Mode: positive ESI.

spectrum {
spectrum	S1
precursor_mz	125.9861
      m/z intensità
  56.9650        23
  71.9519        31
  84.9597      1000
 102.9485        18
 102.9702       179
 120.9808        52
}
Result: Likely calcium adduct ion: CaC3H4NO2+. Confidence 0.65.

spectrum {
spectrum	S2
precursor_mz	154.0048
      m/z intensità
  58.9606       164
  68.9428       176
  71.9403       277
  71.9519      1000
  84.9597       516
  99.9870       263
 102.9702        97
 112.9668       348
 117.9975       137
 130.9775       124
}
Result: Likely inorganic or metal-containing ion. Confidence 0.80.

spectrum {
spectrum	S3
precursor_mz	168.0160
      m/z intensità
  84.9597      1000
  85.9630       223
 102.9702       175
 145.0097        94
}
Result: Likely inorganic or metal-containing ion. Confidence 0.80.

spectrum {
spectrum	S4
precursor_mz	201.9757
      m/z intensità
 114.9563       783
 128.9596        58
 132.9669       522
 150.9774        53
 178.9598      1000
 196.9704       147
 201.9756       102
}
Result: Likely inorganic or metal-containing ion. Confidence 0.80.

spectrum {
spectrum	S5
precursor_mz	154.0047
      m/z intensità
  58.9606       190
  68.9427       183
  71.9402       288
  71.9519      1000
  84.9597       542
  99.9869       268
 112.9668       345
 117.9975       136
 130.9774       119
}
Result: Likely inorganic or metal-containing ion. Confidence 0.80.

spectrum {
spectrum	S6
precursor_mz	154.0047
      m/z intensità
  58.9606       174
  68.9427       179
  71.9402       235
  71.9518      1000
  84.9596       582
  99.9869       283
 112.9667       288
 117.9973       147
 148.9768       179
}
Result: Likely inorganic or metal-containing ion. Confidence 0.80.

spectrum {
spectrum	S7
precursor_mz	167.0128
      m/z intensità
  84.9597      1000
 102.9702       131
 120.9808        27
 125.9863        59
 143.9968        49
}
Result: Likely inorganic or metal-containing ion. Confidence 0.80.

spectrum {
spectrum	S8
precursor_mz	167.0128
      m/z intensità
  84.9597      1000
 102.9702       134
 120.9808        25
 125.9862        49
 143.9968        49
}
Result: Likely inorganic or metal-containing ion. Confidence 0.80.

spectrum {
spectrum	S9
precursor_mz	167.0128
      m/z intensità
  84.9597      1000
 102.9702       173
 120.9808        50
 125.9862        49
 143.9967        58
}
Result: Likely inorganic or metal-containing ion. Confidence 0.80.

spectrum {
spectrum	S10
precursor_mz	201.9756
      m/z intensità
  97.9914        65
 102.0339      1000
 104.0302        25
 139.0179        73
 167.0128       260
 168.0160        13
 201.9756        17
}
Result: Likely inorganic or metal-containing ion. This scan alone may not settle the call. Confidence 0.78.

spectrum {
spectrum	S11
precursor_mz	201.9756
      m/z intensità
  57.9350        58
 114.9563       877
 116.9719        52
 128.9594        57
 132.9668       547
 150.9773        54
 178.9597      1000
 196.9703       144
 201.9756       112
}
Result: Likely inorganic or metal-containing ion. Confidence 0.80.

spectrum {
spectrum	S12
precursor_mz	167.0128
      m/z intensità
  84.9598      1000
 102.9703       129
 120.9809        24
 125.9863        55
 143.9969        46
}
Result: Likely inorganic or metal-containing ion. Confidence 0.80.

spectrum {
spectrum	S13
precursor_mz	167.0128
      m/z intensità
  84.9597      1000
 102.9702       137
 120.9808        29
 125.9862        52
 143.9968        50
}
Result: Likely inorganic or metal-containing ion. Confidence 0.80.

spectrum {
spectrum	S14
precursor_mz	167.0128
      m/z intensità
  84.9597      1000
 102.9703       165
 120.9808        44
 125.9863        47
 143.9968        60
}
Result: Likely inorganic or metal-containing ion. Confidence 0.80.

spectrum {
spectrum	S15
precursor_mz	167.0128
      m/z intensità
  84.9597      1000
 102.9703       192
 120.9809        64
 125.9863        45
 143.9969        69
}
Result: Likely inorganic or metal-containing ion. Confidence 0.80.
